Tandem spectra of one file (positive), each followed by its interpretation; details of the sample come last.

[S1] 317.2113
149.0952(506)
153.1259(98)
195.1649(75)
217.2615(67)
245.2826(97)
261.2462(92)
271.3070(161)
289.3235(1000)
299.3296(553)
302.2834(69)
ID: Composition C20H29O3+; not identified further. A better scan would help confirm this. Some main peaks are unassigned, so the spectrum may be mixed. Retention 11.4 min.

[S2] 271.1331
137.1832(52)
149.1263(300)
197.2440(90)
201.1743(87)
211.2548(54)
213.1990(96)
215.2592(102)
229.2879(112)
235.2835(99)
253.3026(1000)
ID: Composition C17H19O3+; not identified further. A better scan would help confirm this. Some main peaks are unassigned, so the spectrum may be mixed. Retention 11.4 min.

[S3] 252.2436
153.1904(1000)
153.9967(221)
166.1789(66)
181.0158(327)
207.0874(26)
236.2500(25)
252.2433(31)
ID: Composition C15H30N3+; not identified further. A better scan would help confirm this. Some main peaks are unassigned, so the spectrum may be mixed. Retention 12.1 min.

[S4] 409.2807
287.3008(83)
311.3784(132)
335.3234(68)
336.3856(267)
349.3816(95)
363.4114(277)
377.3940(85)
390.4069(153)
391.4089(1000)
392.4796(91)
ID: Best ion formula, uncertain: C21H37N4O4+. This ion alone may not settle the call. Some main peaks are unassigned, so the spectrum may be mixed. Retention 11.5 min.

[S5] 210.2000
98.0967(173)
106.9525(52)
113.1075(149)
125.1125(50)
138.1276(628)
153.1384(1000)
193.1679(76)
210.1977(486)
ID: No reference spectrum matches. Formula: undetermined. Retention 11.5 min.

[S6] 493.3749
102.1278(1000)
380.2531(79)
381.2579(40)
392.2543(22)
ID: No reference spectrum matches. Tentative formulas, best first: C27H49N4O4+, score 0.09. Small ions: 102.1278 C6H16N+. Retention 10.4 min.

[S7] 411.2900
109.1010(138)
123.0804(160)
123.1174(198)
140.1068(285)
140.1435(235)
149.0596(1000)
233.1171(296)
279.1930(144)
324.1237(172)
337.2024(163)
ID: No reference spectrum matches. Formula: undetermined. Small ions: 140.1435 C9H18N+, 123.1174 C9H15+, 109.1010 C8H13+. Retention 11.0 min.

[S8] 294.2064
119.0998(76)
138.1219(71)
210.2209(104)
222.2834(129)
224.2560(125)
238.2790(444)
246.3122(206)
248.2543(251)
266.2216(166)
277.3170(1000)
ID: Best ion formula, uncertain: C17H28NO3+. Some main peaks are unassigned, so the spectrum may be mixed. Retention 10.9 min.

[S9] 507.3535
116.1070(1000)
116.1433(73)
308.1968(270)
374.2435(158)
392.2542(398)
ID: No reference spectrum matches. Tentative formulas, best first: C27H47N4O5+, score 0.14. Small ions: 116.1433 C7H18N+. Retention 10.9 min.

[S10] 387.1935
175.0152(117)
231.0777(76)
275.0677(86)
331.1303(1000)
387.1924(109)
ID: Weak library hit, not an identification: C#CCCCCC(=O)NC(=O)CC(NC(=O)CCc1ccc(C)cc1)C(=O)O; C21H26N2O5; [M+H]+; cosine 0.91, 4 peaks. Tentative formulas, best first: C19H32O6P+, score 0.16. Neutral losses: C4H8 to 331.1303. Retention 10.5 min.

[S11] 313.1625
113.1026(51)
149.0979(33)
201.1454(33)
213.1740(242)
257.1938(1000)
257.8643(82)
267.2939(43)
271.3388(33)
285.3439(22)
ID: Best ion formula, uncertain: C14H26NaO6+. A better scan would help confirm this. Some main peaks are unassigned, so the spectrum may be mixed. Retention 12.2 min.

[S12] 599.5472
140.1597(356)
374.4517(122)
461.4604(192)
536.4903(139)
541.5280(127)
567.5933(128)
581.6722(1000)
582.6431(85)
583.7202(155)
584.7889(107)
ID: Best ion formula, uncertain: C35H67N8+. A better scan would help confirm this. Retention 11.8 min.

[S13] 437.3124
308.1969(784) C16H26N3O3+
374.2436(483) C21H32N3O3+ loss of C2H9NO
392.2542(1000) C21H34N3O4+ loss of C2H7N
ID: Best ion formula, uncertain: C23H41N4O4+. Estimated probability 0.54. Retention 11.3 min.

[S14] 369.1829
135.0804(162) C9H11O+
140.1431(57) C9H18N+
149.0596(410) C9H9O2+
175.0152(56)
177.0913(119) C11H13O2+
191.1065(62) C12H15O2+
257.0571(185) C13H9N2O4+
285.1482(108) C18H21O3+ loss of C3H4N2O
313.1199(1000) C17H17N2O4+ loss of C4H8
327.0790(80)
ID: Best ion formula, uncertain: C21H25N2O4+. A better scan would help confirm this. Estimated probability 0.58. Retention 11.6 min.

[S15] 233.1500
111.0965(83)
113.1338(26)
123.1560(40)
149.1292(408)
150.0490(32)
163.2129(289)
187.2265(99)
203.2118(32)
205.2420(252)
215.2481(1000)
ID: Best ion formula, uncertain: C13H22NaO2+. This ion alone may not settle the call. Some main peaks are unassigned, so the spectrum may be mixed. Retention 12.2 min.

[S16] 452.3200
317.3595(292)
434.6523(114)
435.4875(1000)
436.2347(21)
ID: Composition C22H46NO8+; not identified further. A better scan would help confirm this. Some main peaks are unassigned, so the spectrum may be mixed. Retention 11.5 min.

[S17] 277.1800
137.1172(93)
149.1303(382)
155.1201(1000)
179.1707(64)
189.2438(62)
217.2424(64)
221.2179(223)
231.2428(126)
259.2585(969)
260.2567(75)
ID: Composition C17H25O3+; not identified further. A better scan would help confirm this. Some main peaks are unassigned, so the spectrum may be mixed. Retention 11.9 min.

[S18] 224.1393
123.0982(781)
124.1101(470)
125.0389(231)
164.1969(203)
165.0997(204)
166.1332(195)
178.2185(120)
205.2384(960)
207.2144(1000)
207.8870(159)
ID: Composition C11H18N3O2+; not identified further. A better scan would help confirm this. Some main peaks are unassigned, so the spectrum may be mixed. Retention 10.7 min.

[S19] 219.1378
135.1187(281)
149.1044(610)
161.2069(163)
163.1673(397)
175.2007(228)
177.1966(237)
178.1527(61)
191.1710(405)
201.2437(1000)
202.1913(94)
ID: Composition C14H19O2+; not identified further. A better scan would help confirm this. Some main peaks are unassigned, so the spectrum may be mixed. Retention 11.6 min.

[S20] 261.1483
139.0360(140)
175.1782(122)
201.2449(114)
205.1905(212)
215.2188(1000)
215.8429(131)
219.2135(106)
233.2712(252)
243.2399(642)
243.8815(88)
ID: Composition C16H21O3+; not identified further. A better scan would help confirm this. Some main peaks are unassigned, so the spectrum may be mixed. Retention 10.6 min.

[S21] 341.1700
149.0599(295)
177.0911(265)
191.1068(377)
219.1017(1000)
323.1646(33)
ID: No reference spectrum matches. Tentative formulas, best first: C14H30O7P+, score 0.11. Retention 11.3 min.

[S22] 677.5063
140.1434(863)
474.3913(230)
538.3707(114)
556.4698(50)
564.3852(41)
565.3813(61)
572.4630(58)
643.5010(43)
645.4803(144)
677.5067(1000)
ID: Best ion formula, uncertain: C37H74O8P+. A better scan would help confirm this. Retention 12.0 min.

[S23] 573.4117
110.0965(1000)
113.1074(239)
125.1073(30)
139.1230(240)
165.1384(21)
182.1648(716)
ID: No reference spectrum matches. Formula: undetermined. Small ions: 139.1230 C8H15N2+, 113.1074 C6H13N2+, 110.0965 C7H12N+. Retention 11.1 min.

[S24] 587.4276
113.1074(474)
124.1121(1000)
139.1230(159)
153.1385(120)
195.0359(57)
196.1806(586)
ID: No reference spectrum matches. Formula: undetermined. Small ions: 153.1385 C9H17N2+, 139.1230 C8H15N2+, 124.1121 C8H14N+, 113.1074 C6H13N2+. Retention 10.5 min.

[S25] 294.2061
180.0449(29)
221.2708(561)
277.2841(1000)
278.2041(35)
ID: Best ion formula, uncertain: C17H28NO3+. Some main peaks are unassigned, so the spectrum may be mixed. Retention 12.0 min.

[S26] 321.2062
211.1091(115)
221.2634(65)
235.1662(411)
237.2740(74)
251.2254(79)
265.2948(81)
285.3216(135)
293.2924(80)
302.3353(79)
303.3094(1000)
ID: Best ion formula, uncertain: C19H29O4+. A better scan would help confirm this. Some main peaks are unassigned, so the spectrum may be mixed. Retention 11.4 min.

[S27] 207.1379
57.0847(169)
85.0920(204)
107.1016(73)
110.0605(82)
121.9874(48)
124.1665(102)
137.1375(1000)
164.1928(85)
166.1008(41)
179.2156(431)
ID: Best ion formula, uncertain: C13H19O2+. A better scan would help confirm this. Some main peaks are unassigned, so the spectrum may be mixed. Retention 11.8 min.

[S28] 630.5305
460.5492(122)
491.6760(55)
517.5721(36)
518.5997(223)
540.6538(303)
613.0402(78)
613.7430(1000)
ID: Reads as inorganic or metal-containing ion. A better scan would help confirm this. Estimated probability 0.78. Retention 12.1 min.

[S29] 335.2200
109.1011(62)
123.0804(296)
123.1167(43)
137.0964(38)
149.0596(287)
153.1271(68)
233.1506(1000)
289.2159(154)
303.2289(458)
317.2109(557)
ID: C20H31O4+; most likely C20H30O4 as [M+H]+. No structure assigned. Retention 11.5 min.

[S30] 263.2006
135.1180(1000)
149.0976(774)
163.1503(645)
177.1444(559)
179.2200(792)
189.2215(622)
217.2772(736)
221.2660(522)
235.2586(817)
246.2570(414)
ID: Best ion formula, uncertain: C17H27O2+. Some main peaks are unassigned, so the spectrum may be mixed. Retention 11.6 min.

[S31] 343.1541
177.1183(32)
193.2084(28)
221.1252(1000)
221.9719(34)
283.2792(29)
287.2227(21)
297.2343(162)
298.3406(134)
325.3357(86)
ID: Composition C20H23O5+; not identified further. A better scan would help confirm this. Some main peaks are unassigned, so the spectrum may be mixed. Retention 11.0 min.

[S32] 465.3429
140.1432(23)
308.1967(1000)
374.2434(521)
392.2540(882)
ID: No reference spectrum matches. Tentative formulas, best first: C25H45N4O4+, score 0.32. Retention 10.5 min.

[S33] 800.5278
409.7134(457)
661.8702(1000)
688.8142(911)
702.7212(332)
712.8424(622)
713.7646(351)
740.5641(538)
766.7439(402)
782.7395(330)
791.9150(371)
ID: Best ion formula, uncertain: C42H70N7O8+. This ion alone may not settle the call. Some main peaks are unassigned, so the spectrum may be mixed. Retention 10.5 min.

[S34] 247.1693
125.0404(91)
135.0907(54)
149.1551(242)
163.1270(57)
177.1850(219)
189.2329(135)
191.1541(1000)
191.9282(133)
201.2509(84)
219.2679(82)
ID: Composition C16H23O2+; not identified further. A better scan would help confirm this. Some main peaks are unassigned, so the spectrum may be mixed. Retention 11.0 min.

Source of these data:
Organism: Homo sapiens
Mass spectrometer: LTQ Orbitrap Velos
Time: 12 h
Material: primary human airway epithelial cells
Method: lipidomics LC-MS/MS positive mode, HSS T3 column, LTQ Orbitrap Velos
Treatment: mock infection
Study: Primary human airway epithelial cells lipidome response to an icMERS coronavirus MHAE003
